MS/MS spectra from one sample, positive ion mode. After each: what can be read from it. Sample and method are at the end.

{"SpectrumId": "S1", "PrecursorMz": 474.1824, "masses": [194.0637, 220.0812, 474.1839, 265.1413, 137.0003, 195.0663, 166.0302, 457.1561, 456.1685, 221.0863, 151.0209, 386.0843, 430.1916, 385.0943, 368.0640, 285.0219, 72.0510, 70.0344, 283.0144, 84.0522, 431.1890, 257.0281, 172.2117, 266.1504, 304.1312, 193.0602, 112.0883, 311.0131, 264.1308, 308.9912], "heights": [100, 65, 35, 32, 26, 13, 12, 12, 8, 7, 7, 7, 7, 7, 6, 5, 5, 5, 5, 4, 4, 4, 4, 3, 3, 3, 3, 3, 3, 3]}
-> Formula candidates: C25H29N3NaO3S+ (score 0.09, explains 73%). Neutral losses: NH3 to 457.1561. Elutes at 86 s.

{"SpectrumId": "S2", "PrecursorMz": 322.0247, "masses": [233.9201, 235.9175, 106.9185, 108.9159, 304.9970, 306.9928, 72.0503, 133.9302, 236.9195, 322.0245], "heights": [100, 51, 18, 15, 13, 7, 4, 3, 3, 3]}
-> Likely inorganic or metal-containing ion. Estimated probability 0.65. Elutes at 146 s.

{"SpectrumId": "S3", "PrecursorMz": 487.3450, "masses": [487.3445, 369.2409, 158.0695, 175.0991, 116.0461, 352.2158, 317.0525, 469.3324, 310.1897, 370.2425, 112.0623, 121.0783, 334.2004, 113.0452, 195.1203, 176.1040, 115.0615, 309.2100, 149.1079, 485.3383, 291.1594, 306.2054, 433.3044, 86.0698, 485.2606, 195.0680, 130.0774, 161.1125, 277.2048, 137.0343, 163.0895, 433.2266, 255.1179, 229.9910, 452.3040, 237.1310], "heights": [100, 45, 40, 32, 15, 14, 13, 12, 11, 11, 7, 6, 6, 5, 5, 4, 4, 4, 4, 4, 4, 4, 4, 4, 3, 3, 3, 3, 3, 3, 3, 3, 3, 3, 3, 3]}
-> Ion formula probably C30H47O5+. This spectrum alone may not be enough to confirm it. Elutes at 206 s.

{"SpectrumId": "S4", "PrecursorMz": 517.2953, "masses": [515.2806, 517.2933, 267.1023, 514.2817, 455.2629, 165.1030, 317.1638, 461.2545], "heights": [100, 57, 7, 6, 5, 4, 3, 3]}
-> Formula candidates: C27H42N4O4P+ (score 0.24, explains 89%). Elutes at 219 s.

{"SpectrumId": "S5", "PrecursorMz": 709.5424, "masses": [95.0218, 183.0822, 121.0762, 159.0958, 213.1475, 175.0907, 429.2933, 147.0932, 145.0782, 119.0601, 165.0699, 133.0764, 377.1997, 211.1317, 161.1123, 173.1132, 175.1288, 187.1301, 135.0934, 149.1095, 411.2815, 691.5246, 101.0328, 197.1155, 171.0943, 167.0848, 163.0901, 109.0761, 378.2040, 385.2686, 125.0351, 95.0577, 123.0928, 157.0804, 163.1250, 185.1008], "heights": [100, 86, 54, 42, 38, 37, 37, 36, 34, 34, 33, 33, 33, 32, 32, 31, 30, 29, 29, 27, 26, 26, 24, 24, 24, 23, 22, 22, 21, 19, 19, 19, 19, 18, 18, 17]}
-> Small ions: 133.0764 C8H9N2+, 121.0762 C7H9N2+, 119.0601 C7H7N2+, 109.0761 C6H9N2+. Elutes at 343 s.

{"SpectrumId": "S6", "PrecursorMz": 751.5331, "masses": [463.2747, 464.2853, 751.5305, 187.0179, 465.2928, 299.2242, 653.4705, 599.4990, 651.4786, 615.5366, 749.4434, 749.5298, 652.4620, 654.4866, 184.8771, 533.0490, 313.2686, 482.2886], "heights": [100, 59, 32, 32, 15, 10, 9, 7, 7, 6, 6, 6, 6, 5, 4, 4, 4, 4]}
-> Ion formula probably C41H76NaO10+. This ion alone may not settle the call. Much of the strong signal is not assigned to this ion. Elutes at 403 s.

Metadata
Organism: Clavariadelphus occidentalis
MS platform: impact HD
Setting: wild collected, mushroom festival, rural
Extract: methanol
Material: mushroom fruiting body tissue
Dataset: Mount Pisgah Mushrooms 2019 Samples
Tags: Mushrooms, Mount Pisgah
